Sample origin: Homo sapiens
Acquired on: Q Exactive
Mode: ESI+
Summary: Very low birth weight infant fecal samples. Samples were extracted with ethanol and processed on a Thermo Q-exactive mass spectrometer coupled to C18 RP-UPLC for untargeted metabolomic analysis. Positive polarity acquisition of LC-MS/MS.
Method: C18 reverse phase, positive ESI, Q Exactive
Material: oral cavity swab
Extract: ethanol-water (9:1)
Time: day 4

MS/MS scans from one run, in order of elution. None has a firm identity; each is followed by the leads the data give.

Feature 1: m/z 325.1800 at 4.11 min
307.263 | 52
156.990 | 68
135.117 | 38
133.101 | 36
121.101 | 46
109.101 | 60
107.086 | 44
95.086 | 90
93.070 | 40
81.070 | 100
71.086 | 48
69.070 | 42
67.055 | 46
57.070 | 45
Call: Reads as metal adduct ion.

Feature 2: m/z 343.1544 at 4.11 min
164.079 | 11
163.075 | 100 "C10H11O2+"
106.037 | 6
105.033 | 81 "C7H5O+"
Call: Tentatively Di(propylene glycol) dibenzoate, CC(COCC(C)OC(=O)c1ccccc1)OC(=O)c1ccccc1 (C20H22O5, [M+H]+). Likely class: Benzene and substituted derivatives.
Structure candidates for C20H22O5 [M+H]+, most likely first: Di(propylene glycol) dibenzoate, CC(COCC(C)OC(=O)c1ccccc1)OC(=O)c1ccccc1: 61%; 2-(2-benzoyloxypropoxy)propyl benzoate, CC(COC(=O)c1ccccc1)OCC(C)OC(=O)c1ccccc1: 11%; 3-(3-benzoyloxypropoxy)propyl benzoate, O=C(OCCCOCCCOC(=O)c1ccccc1)c1ccccc1: 10%; 2-(1-benzoyloxypropan-2-yloxy)propyl benzoate, CC(COC(=O)c1ccccc1)OC(C)COC(=O)c1ccccc1: 9%; none of these: 9%

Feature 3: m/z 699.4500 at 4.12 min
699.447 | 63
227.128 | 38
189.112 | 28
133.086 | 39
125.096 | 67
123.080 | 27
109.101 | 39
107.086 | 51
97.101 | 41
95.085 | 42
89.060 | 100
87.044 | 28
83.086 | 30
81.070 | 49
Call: By mass alone: 133.086 C6H13O3+, 109.101 C8H13+, 107.086 C8H11+, 97.101 C7H13+, 95.085 C7H11+, 89.060 C4H9O2+, 87.044 C4H7O2+, 83.086 C6H11+, 81.070 C6H9+. Commonly read as 133.086 (polyethylene glycol unit), 89.060 (polyethylene glycol unit), though other structures fit. Tentative formulas, best first: C38H67O9S+, score 0.24. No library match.

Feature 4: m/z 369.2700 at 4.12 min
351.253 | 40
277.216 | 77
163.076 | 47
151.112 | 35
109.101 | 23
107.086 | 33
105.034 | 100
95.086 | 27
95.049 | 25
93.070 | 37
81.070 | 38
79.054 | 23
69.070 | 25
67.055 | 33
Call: By mass alone: 151.112 C10H15O+, 109.101 C8H13+, 107.086 C8H11+, 95.086 C7H11+, 95.049 C6H7O+, 93.070 C7H9+, 81.070 C6H9+, 79.054 C6H7+, 69.070 C5H9+, 67.055 C5H7+. Formula: undetermined. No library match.

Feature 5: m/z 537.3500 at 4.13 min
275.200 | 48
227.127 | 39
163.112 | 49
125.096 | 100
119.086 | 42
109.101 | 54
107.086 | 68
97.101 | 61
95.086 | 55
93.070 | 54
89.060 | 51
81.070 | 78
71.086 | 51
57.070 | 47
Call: By mass alone: 119.086 C9H11+, 109.101 C8H13+, 107.086 C8H11+, 97.101 C7H13+, 95.086 C7H11+, 93.070 C7H9+, 89.060 C4H9O2+, 81.070 C6H9+, 71.086 C5H11+, 57.070 C4H9+. Commonly read as 89.060 (polyethylene glycol unit), though other structures fit. Formula: undetermined. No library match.

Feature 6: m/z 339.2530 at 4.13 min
321.242 | 80 "C20H33O3+ (loss of H2O)"
237.112 | 90
209.117 | 100 "C12H17O3+"
139.112 | 38 "C9H15O+"
135.117 | 37 "C10H15+"
121.101 | 100
107.086 | 60 "C8H11+"
95.086 | 80 "C7H11+"
93.070 | 82 "C7H9+"
81.070 | 89 "C6H9+"
79.054 | 51 "C6H7+"
71.049 | 39 "C4H7O+"
69.070 | 39 "C5H9+"
67.055 | 46 "C5H7+"
Call: Likely formula C20H34O4 ([M+H]+, ion C20H35O4+).

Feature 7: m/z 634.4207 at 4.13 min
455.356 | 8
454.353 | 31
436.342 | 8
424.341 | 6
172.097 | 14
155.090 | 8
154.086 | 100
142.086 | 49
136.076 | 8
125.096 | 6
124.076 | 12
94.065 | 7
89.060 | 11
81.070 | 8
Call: By mass alone: 154.086 C8H12NO2+, 142.086 C7H12NO2+, 136.076 C8H10NO+, 124.076 C7H10NO+, 94.065 C6H8N+, 89.060 C4H9O2+, 81.070 C6H9+. Tentative formulas, best first: C36H61NO6P+, score 0.14. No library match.

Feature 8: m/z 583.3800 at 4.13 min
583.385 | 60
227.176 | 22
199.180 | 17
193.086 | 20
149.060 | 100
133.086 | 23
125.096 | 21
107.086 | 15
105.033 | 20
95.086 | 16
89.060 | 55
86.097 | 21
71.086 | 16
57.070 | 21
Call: By mass alone: 133.086 C6H13O3+, 107.086 C8H11+, 95.086 C7H11+, 89.060 C4H9O2+, 86.097 C5H12N+, 71.086 C5H11+, 57.070 C4H9+. Commonly read as 133.086 (polyethylene glycol unit), 89.060 (polyethylene glycol unit), 86.097 (leucine or isoleucine immonium), though other structures fit. Tentative formulas, best first: C27H55N2O11+, score 0.14. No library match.
